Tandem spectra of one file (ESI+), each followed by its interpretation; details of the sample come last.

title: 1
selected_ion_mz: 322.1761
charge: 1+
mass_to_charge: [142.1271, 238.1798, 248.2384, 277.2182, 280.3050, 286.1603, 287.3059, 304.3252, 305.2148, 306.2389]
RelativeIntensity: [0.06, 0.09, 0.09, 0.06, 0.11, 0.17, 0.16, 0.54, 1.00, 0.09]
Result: Tentative composition C16H24N3O4+. A better scan would help confirm this. Much of the strong signal is not assigned to this ion. It comes off at 8.5 min.

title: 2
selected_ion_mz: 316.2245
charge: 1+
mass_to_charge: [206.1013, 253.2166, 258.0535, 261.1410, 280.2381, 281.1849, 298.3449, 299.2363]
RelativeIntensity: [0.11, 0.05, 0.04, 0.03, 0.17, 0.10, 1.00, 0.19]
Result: Composition C18H31NNaO2+; not identified further. This ion alone may not settle the call. Much of the strong signal is not assigned to this ion. It comes off at 8.5 min.

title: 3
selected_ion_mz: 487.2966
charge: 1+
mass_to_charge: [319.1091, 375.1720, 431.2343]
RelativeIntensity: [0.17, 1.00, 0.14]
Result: Tentatively CC(C)(C)c1cc2c(c(C(C)(C)C)c1)OP(=O)(O)Oc1c(cc(C(C)(C)C)cc1C(C)(C)C)C2 (C29H43O4P, [M+H]+). Class: Organic phosphoric acids and derivatives. It comes off at 8.6 min.
Chance of each structure for C29H43O4P [M+H]+: CC(C)(C)c1cc2c(c(C(C)(C)C)c1)OP(=O)(O)Oc1c(cc(C(C)(C)C)cc1C(C)(C)C)C2, p=0.53 | CC(C)(C)c1ccc2c(C(C)(C)C)c1Cc1c(C(C)(C)C)ccc(c1C(C)(C)C)OP(=O)(O)O2, p=0.04 | COP1(=O)Oc2c(cc(C(C)(C)C)cc2C(C)(C)C)-c2cc(C(C)(C)C)cc(C(C)(C)C)c2O1, p=0.04 | CC(C)(C)c1cc2c(c(C(C)(C)C)c1)Cc1c(cc(C(C)(C)C)cc1C(C)(C)C)OP(=O)(O)O2, p=0.04 | none of these, p=0.35
Annotated peaks: 319.1091: C17H20O4P+ | 375.1720: C21H28O4P+ | 431.2343: C25H36O4P+ loss of C4H8

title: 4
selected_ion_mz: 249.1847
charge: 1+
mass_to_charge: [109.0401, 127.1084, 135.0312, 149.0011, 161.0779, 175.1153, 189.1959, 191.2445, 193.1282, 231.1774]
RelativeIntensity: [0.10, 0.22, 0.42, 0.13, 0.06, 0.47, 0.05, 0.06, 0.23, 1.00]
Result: Tentative composition C16H25O2+. Much of the strong signal is not assigned to this ion. It comes off at 8.6 min.

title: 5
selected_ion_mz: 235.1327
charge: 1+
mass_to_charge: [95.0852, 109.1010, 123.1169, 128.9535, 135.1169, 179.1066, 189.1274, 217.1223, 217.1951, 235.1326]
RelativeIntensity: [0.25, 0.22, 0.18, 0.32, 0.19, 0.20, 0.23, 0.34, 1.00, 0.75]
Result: Ion C14H19O3+, likely [M+H]+ of C14H18O3; structure open. It comes off at 8.7 min.
Annotated peaks: 95.0852: C7H11+ | 109.1010: C8H13+ | 123.1169: C9H15+ | 135.1169: C10H15+ | 179.1066: C11H15O2+ loss of C3H4O | 189.1274: C13H17O+ loss of CH2O2 | 217.1223: C14H17O2+ loss of H2O | 235.1326: C14H19O3+ (precursor)

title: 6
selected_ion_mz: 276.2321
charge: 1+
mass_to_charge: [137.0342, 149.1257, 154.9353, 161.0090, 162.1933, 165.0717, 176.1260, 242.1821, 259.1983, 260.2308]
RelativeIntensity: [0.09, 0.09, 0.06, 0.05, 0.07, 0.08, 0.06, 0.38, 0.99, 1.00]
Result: Composition C18H30NO+; not identified further. A better scan would help confirm this. Much of the strong signal is not assigned to this ion. It comes off at 8.8 min.

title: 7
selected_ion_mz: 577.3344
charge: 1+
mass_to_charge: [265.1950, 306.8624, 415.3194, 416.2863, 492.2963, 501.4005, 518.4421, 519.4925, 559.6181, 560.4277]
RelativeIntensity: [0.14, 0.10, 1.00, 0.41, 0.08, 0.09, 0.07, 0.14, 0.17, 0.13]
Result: Ion C30H50NaO9+, likely [M+Na]+ of C30H50O9; structure open. A better scan would help confirm this. It comes off at 8.8 min.
Chance of each structure for C30H50O9 [M+Na]+: CC(CCC(=O)OC1OC(CO)C(O)C(O)C1O)C1CCC2C3C(O)CC4CC(O)CCC4(C)C3CCC12C, p=0.06 | deoxycholayl-24-galactoside, CC(CCC(=O)OC1OC(CO)C(O)C(O)C1O)C1CCC2C3CCC4CC(O)CCC4(C)C3CC(O)C12C, p=0.04 | none of these, p=0.90
Annotated peaks: 265.1950: C20H25+

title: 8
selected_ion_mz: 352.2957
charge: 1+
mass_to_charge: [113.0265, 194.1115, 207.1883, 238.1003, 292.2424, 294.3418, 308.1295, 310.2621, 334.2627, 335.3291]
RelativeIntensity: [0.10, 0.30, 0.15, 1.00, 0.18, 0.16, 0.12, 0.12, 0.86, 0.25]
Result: Tentative composition C20H38N3O2+. A better scan would help confirm this. Much of the strong signal is not assigned to this ion. It comes off at 8.8 min.

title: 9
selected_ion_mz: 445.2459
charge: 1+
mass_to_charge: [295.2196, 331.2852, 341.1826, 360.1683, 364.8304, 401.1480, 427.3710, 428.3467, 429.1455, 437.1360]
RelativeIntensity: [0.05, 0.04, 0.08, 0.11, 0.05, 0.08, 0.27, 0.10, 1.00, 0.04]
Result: Reads as siloxane background ion. A better scan would help confirm this. It comes off at 9.1 min.

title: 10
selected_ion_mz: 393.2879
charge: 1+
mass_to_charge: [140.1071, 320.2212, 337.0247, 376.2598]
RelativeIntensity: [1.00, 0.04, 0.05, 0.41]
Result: Low-mass fragments fit 140.1071 C8H14NO+. Tentative formulas, best first: C24H38N2NaO+ 0.10. It comes off at 9.1 min.

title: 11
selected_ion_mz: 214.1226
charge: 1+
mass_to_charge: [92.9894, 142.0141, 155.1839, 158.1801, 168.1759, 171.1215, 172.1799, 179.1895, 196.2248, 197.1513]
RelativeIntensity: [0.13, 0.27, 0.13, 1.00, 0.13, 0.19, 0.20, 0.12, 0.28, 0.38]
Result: Composition C14H16NO+; not identified further. A better scan would help confirm this. Much of the strong signal is not assigned to this ion. It comes off at 9.2 min.

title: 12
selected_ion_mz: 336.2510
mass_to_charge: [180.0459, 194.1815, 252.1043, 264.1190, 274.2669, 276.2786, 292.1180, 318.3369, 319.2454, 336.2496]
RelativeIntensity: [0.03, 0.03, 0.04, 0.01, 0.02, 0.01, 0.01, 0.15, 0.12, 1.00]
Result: Composition C18H35NNaO3+; not identified further. This ion alone may not settle the call. It comes off at 9.3 min.

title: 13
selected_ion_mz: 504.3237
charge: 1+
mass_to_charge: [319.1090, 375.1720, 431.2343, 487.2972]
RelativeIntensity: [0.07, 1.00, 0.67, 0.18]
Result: Tentative composition C29H47NO4P+. It comes off at 9.3 min.
Chance of each structure for C29H43O4P [M+NH4]+: CC(C)(C)c1cc2c(c(C(C)(C)C)c1)OP(=O)(O)Oc1c(cc(C(C)(C)C)cc1C(C)(C)C)C2, p=0.47 | none of these, p=0.53
Annotated peaks: 319.1090: C17H20O4P+ | 375.1720: C21H28O4P+ | 431.2343: C25H36O4P+ loss of C4H11N | 487.2972: C29H44O4P+ loss of NH3

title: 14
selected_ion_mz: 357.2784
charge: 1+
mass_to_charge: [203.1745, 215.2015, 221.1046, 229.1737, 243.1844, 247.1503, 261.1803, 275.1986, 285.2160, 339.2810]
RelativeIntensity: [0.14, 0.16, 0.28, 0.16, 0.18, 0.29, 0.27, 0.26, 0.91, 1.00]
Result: Tentative composition C24H37O2+. A better scan would help confirm this. Much of the strong signal is not assigned to this ion. It comes off at 9.4 min.

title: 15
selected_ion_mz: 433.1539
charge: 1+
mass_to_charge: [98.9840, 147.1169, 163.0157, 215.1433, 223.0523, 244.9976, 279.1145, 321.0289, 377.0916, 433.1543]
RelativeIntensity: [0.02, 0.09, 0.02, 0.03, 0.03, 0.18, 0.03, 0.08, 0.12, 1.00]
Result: Mass differences fit C4H8 to 377.0916. Low-mass fragments fit 147.1169 C11H15+. Tentative formulas, best first: C19H31O7P2+ 0.42; C24H27NaO4P+ 0.09. It comes off at 9.4 min.

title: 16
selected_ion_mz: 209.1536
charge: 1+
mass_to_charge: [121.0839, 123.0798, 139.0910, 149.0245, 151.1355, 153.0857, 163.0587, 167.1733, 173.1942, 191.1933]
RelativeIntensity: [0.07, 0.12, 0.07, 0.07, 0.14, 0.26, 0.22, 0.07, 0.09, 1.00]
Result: Composition C13H21O2+; not identified further. A better scan would help confirm this. Much of the strong signal is not assigned to this ion. It comes off at 9.6 min.

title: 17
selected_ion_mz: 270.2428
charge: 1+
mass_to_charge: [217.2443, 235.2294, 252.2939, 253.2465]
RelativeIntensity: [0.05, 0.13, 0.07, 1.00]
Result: Tentative composition C16H32NO2+. A better scan would help confirm this. Much of the strong signal is not assigned to this ion. It comes off at 9.6 min.

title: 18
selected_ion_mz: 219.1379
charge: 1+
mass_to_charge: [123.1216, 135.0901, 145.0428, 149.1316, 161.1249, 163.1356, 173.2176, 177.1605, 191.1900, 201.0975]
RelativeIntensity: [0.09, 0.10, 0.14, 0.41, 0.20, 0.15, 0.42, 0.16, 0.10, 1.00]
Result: Tentative composition C14H19O2+. A better scan would help confirm this. Much of the strong signal is not assigned to this ion. It comes off at 9.6 min.

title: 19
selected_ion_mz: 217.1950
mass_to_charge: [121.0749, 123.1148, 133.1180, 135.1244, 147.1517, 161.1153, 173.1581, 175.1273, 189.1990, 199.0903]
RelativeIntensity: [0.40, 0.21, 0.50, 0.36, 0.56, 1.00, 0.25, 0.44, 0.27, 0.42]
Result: Composition C16H25+; not identified further. A better scan would help confirm this. Much of the strong signal is not assigned to this ion. It comes off at 9.7 min.

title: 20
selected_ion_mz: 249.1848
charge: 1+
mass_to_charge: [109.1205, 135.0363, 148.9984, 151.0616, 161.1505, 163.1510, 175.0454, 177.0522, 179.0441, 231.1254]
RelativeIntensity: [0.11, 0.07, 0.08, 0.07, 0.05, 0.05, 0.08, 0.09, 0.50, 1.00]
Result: Composition C16H25O2+; not identified further. A better scan would help confirm this. Much of the strong signal is not assigned to this ion. It comes off at 9.8 min.

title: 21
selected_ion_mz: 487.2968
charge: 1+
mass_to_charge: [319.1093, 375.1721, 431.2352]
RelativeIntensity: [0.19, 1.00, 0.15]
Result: Tentatively CC(C)(C)c1cc2c(c(C(C)(C)C)c1)OP(=O)(O)Oc1c(cc(C(C)(C)C)cc1C(C)(C)C)C2 (C29H43O4P, [M+H]+). Class: Organic phosphoric acids and derivatives. It comes off at 9.8 min.
Chance of each structure for C29H43O4P [M+H]+: CC(C)(C)c1cc2c(c(C(C)(C)C)c1)OP(=O)(O)Oc1c(cc(C(C)(C)C)cc1C(C)(C)C)C2, p=0.52 | CC(C)(C)c1ccc2c(C(C)(C)C)c1Cc1c(C(C)(C)C)ccc(c1C(C)(C)C)OP(=O)(O)O2, p=0.04 | COP1(=O)Oc2c(cc(C(C)(C)C)cc2C(C)(C)C)-c2cc(C(C)(C)C)cc(C(C)(C)C)c2O1, p=0.04 | CC(C)(C)c1cc2c(c(C(C)(C)C)c1)Cc1c(cc(C(C)(C)C)cc1C(C)(C)C)OP(=O)(O)O2, p=0.04 | none of these, p=0.36
Annotated peaks: 319.1093: C17H20O4P+ | 375.1721: C21H28O4P+ | 431.2352: C25H36O4P+ loss of C4H8

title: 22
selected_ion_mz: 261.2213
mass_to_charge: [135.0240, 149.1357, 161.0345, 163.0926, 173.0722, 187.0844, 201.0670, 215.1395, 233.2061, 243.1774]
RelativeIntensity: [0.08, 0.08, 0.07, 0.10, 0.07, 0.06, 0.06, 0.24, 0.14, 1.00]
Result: Composition C18H29O+; not identified further. A better scan would help confirm this. Much of the strong signal is not assigned to this ion. It comes off at 9.8 min.

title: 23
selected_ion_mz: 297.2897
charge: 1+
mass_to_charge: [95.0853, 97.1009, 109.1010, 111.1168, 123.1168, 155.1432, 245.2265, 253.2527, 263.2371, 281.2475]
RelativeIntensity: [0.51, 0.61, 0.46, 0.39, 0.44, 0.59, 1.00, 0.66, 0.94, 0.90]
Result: Ion C18H37N2O+, likely [M+H]+ of C18H36N2O; structure open. A better scan would help confirm this. It comes off at 9.9 min.
Annotated peaks: 95.0853: C7H11+ | 97.1009: C7H13+ | 109.1010: C8H13+ | 111.1168: C8H15+ | 123.1168: C9H15+ | 155.1432: C10H19O+ | 253.2527: C17H33O+ loss of CH4N2

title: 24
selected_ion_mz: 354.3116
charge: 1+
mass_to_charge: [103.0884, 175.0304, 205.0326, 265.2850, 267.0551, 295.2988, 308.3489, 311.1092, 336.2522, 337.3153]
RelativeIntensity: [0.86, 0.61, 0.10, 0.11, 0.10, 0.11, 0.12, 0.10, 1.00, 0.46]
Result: Reads as siloxane background ion. A better scan would help confirm this. It comes off at 10.0 min.

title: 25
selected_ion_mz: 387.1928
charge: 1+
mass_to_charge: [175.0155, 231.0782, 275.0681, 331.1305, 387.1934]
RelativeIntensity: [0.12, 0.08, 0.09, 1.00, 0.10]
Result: Mass differences fit C4H8 to 331.1305. Tentative formulas, best first: C19H32O6P+ 0.58; C24H28NaO3+ 0.09. If C19H32O6P+: fragment formulas: 331.1305 C15H24O6P+, 275.0681 C11H16O6P+, 231.0782 C10H16O4P+, 175.0155 C6H8O4P+. It comes off at 10.0 min.

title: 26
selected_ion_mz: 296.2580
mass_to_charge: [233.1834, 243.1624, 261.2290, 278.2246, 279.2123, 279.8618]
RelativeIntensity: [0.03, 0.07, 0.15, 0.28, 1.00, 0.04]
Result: Composition C18H34NO2+; not identified further. This ion alone may not settle the call. Much of the strong signal is not assigned to this ion. It comes off at 10.1 min.

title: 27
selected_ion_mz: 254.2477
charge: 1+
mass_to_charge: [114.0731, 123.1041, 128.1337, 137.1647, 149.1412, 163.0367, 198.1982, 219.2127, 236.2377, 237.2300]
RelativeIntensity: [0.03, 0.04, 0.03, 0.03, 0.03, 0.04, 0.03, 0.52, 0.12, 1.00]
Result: Tentative composition C16H32NO+. A better scan would help confirm this. Much of the strong signal is not assigned to this ion. It comes off at 10.1 min.

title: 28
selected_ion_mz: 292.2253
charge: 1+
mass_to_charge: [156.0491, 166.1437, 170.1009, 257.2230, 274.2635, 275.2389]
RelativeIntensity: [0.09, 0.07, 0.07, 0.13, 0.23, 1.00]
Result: Tentative composition C16H31NNaO2+. This ion alone may not settle the call. Much of the strong signal is not assigned to this ion. It comes off at 10.2 min.

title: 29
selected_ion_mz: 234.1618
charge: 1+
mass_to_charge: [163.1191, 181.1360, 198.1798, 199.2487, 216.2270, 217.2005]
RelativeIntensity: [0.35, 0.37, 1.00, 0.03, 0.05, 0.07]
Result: Tentative composition C12H25ClNO+. A better scan would help confirm this. Much of the strong signal is not assigned to this ion. It comes off at 10.3 min.

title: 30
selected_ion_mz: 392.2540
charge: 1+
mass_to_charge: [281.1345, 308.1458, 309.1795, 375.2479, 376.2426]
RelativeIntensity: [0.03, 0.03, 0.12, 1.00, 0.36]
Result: Composition C21H34N3O4+; not identified further. A better scan would help confirm this. Much of the strong signal is not assigned to this ion. It comes off at 10.3 min.

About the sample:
Species: Homo sapiens
MS platform: LTQ Orbitrap Velos
Method: lipidomics, positive mode
Material: Calu-3 2B4 cells
Treatment: icMERS-CoV infection
Time: 12 hours
Study: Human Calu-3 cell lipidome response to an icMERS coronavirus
